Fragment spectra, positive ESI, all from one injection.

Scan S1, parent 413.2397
80.0545 (7), 87.0439 (20, C4H7O2+), 89.0595 (56, C4H9O2+), 90.0602 (5), 102.0685 (11), 103.0388 (100, C4H7O3+), 103.0764 (32), 113.0601 (7, C6H9O2+), 117.0713 (5), 124.0800 (22), 131.0688 (5), 133.0859 (59), 146.0944 (5), 147.0671 (16), 155.0989 (21), 168.1070 (5), 177.1138 (32), 191.0901 (5, C8H15O5+), 199.1272 (9), 207.1213 (5, C9H19O5+), 225.0746 (6, C11H13O5+), 235.1219 (15), 236.1255 (7), 253.1241 (6), 279.1413 (8), 302.6834 (5), 406.7304 (8), 413.2421 (5, C18H37O10+ (precursor))
Which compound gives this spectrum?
Best ion formula, uncertain: C18H37O10+. This scan alone may not settle the call. (p = 0.73). Eluted at 198 s.

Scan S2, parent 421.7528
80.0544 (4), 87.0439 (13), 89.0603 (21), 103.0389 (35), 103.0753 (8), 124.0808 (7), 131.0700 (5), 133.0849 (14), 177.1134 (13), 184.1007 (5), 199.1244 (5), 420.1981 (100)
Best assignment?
By mass alone: 103.0389 C4H7O3+, 89.0603 C4H9O2+, 87.0439 C4H7O2+. Possible markers: 89.0603 (polyethylene glycol unit). Eluted at 198 s.

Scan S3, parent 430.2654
87.0440 (18, C4H7O2+), 89.0601 (30, C4H9O2+), 102.0683 (5), 103.0391 (100, C4H7O3+), 103.0748 (13, C5H11O2+), 121.0860 (4, C5H13O3+), 124.0815 (7), 131.0689 (8), 133.0861 (27), 147.0650 (17, C6H11O4+), 147.1031 (7), 151.0674 (16), 155.0989 (5), 163.0985 (7), 173.0795 (21, C8H13O4+), 177.1123 (19, C8H17O4+), 191.0930 (10, C11H13NO2+•), 195.0933 (25), 207.1262 (5), 217.1068 (12, C10H17O5+), 221.1375 (4, C10H21O5+), 235.1190 (9), 239.1200 (14), 261.1354 (7), 424.2292 (5), 428.1823 (7), 428.2118 (5), 428.6816 (9)
What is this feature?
Best ion formula, uncertain: C18H40NO10+. This scan alone may not settle the call. (p = 0.63). Eluted at 198 s.
Possible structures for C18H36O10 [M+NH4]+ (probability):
  CC(=O)OCCOCCOCCOCCOCCOCCOCCOCCO (in silico) (0.11)
  something else (0.89)

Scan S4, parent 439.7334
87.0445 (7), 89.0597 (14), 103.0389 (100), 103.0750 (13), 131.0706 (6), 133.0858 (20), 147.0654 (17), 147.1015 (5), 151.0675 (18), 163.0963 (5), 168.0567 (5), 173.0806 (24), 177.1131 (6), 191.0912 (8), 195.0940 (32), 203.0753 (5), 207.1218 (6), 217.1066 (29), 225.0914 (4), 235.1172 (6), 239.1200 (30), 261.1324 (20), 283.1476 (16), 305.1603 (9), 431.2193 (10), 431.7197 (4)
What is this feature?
By mass alone: 147.1015 C7H15O3+, 131.0706 C6H11O3+, 103.0389 C4H7O3+, 89.0597 C4H9O2+, 87.0445 C4H7O2+. Eluted at 199 s.

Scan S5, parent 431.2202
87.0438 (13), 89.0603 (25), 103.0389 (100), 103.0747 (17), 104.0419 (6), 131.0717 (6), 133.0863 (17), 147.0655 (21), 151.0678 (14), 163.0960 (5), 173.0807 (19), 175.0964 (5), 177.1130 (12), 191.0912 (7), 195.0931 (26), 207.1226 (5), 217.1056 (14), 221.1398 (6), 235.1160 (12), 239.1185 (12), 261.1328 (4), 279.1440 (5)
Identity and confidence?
By mass alone: 103.0389 C4H7O3+, 89.0603 C4H9O2+, 87.0438 C4H7O2+. Possible markers: 89.0603 (polyethylene glycol unit). Eluted at 199 s.

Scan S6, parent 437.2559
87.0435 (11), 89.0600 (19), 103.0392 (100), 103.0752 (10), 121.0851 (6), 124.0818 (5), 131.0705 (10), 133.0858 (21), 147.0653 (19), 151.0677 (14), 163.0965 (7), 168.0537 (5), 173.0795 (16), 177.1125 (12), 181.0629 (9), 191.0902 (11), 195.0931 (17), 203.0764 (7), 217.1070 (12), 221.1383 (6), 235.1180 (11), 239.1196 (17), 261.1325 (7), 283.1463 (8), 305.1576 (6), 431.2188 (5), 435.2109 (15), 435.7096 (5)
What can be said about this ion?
By mass alone: 131.0705 C6H11O3+, 121.0851 C5H13O3+, 103.0392 C4H7O3+, 89.0600 C4H9O2+, 87.0435 C4H7O2+. Possible markers: 89.0600 (polyethylene glycol unit). Eluted at 199 s.

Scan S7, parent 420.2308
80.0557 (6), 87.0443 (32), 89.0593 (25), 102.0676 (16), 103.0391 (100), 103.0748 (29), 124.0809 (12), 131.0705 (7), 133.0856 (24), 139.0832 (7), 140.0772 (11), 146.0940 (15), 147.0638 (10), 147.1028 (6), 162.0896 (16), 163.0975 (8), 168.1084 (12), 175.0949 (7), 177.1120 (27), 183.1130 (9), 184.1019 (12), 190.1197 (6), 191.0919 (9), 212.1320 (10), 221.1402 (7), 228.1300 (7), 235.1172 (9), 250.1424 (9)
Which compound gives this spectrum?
By mass alone: 131.0705 C6H11O3+, 103.0391 C4H7O3+, 89.0593 C4H9O2+, 87.0443 C4H7O2+. Possible markers: 89.0593 (polyethylene glycol unit). Eluted at 200 s.

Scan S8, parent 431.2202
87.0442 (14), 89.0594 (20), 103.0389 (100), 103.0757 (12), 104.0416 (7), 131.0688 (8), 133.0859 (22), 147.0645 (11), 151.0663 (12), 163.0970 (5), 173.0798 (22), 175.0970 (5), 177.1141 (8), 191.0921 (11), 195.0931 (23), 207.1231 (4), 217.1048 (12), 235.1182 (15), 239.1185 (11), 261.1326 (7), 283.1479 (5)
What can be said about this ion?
By mass alone: 103.0757 C5H11O2+, 103.0389 C4H7O3+, 89.0594 C4H9O2+, 87.0442 C4H7O2+. Possible markers: 89.0594 (polyethylene glycol unit). Tentative formulas, best first: C20H35N2O6S+, score 0.12. Eluted at 200 s.

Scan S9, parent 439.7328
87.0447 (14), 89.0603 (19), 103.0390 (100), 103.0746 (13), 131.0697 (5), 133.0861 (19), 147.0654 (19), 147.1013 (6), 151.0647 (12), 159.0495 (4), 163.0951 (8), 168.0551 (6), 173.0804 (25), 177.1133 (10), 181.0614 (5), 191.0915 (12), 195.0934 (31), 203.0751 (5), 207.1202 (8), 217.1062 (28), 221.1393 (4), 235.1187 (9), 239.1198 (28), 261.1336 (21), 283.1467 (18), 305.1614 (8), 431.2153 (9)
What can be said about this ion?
By mass alone: 103.0390 C4H7O3+, 89.0603 C4H9O2+, 87.0447 C4H7O2+. Possible markers: 89.0603 (polyethylene glycol unit). Eluted at 201 s.

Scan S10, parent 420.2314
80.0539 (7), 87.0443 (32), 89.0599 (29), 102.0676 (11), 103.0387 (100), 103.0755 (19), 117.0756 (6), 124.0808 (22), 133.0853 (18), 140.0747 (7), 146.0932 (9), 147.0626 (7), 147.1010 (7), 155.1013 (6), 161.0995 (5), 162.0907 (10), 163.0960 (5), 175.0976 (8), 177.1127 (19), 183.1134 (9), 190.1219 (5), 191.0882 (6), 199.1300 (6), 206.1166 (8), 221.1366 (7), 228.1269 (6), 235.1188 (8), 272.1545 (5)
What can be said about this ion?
By mass alone: 103.0755 C5H11O2+, 103.0387 C4H7O3+, 89.0599 C4H9O2+, 87.0443 C4H7O2+. Possible markers: 89.0599 (polyethylene glycol unit). Eluted at 201 s.

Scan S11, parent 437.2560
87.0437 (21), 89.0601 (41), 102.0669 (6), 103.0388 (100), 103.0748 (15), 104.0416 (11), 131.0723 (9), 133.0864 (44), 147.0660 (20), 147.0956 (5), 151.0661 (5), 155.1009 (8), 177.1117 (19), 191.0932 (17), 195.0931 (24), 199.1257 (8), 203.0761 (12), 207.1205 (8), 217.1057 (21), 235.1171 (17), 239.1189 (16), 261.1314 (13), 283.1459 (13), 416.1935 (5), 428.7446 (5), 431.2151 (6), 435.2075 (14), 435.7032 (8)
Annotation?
By mass alone: 103.0388 C4H7O3+, 89.0601 C4H9O2+, 87.0437 C4H7O2+. Possible markers: 89.0601 (polyethylene glycol unit). Eluted at 201 s.

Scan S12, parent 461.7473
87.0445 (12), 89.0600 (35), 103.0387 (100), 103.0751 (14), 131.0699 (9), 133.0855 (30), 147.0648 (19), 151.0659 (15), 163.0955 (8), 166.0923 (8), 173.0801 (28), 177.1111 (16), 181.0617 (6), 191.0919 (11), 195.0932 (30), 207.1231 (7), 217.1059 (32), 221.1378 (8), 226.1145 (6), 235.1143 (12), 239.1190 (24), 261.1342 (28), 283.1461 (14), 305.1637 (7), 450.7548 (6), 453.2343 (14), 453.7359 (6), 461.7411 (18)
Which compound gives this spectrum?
By mass alone: 103.0387 C4H7O3+, 89.0600 C4H9O2+, 87.0445 C4H7O2+. Possible markers: 89.0600 (polyethylene glycol unit). Eluted at 201 s.

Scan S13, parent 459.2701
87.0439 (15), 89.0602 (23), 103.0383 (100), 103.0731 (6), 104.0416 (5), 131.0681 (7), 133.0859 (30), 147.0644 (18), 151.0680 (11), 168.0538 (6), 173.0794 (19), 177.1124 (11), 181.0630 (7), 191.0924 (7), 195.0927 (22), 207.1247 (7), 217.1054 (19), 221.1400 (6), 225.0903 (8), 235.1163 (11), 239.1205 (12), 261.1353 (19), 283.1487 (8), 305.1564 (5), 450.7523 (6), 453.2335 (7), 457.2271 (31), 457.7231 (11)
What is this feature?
By mass alone: 103.0383 C4H7O3+, 89.0602 C4H9O2+, 87.0439 C4H7O2+. Possible markers: 89.0602 (polyethylene glycol unit). Eluted at 202 s.

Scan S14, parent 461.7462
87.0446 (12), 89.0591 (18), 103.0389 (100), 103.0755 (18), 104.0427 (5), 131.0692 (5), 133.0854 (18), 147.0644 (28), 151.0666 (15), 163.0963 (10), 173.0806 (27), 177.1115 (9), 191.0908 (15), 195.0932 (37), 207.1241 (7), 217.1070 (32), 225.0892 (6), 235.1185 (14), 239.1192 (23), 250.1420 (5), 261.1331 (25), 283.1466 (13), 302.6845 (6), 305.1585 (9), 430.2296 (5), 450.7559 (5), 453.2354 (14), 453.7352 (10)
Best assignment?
By mass alone: 103.0755 C5H11O2+, 103.0389 C4H7O3+, 89.0591 C4H9O2+, 87.0446 C4H7O2+. Possible markers: 89.0591 (polyethylene glycol unit). Eluted at 202 s.

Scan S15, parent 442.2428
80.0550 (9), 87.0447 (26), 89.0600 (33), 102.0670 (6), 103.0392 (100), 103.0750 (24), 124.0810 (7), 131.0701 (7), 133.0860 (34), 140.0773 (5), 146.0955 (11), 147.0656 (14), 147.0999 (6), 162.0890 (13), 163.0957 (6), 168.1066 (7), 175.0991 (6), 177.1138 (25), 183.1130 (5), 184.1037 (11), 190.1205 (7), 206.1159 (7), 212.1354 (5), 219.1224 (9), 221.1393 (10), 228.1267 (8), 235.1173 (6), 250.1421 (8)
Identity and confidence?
By mass alone: 146.0955 C10H12N+, 103.0392 C4H7O3+, 89.0600 C4H9O2+, 87.0447 C4H7O2+. Possible markers: 89.0600 (polyethylene glycol unit). Tentative formulas, best first: C22H36NO8+, score 0.44. Eluted at 202 s.

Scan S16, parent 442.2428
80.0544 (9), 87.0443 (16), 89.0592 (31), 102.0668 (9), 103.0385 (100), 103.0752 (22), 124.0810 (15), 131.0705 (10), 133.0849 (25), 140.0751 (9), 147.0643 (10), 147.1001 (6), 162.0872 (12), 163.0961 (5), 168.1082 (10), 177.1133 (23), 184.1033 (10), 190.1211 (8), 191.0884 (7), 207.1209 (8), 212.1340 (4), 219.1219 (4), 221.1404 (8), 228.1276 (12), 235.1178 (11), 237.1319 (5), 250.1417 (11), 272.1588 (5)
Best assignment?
By mass alone: 131.0705 C6H11O3+, 103.0385 C4H7O3+, 89.0592 C4H9O2+, 87.0443 C4H7O2+. Possible markers: 89.0592 (polyethylene glycol unit). Eluted at 203 s.

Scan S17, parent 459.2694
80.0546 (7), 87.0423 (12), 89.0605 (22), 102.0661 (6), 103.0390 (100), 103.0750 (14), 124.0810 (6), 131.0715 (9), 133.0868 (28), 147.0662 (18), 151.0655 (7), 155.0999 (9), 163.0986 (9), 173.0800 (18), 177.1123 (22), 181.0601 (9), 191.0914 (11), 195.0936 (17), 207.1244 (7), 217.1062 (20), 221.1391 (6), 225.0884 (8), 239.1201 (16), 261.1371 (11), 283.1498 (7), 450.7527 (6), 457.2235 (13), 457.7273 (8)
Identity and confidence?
By mass alone: 103.0390 C4H7O3+, 89.0605 C4H9O2+. Possible markers: 89.0605 (polyethylene glycol unit). Eluted at 203 s.

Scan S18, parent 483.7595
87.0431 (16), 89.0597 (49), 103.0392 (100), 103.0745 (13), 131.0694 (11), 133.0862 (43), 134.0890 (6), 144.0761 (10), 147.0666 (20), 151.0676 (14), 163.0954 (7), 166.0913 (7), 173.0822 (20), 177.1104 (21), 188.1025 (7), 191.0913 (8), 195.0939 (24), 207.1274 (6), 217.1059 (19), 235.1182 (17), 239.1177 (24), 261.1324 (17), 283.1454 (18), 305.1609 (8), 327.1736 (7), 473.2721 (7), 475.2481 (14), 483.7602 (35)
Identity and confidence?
By mass alone: 144.0761 C5H10N3O2+, 103.0392 C4H7O3+, 89.0597 C4H9O2+, 87.0431 C4H7O2+. Possible markers: 89.0597 (polyethylene glycol unit). Eluted at 204 s.

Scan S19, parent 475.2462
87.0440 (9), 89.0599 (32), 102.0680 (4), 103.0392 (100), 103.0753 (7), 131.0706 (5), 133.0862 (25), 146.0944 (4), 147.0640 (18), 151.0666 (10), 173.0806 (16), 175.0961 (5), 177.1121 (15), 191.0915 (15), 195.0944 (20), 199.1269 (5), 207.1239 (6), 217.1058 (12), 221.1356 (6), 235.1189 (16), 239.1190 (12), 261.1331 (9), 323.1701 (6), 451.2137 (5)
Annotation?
Reads as magnesium adduct ion (MgC15H39N4O11+). (p = 0.55). Eluted at 204 s.

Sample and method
Species: Homo sapiens
Acquired on: maXis
Preparation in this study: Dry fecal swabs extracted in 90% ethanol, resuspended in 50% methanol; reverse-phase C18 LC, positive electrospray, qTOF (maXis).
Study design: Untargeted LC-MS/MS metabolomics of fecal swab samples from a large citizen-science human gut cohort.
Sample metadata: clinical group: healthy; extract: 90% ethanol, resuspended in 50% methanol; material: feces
Dataset: AmericanGut3K dataset
Tags: Fecal
MassIVE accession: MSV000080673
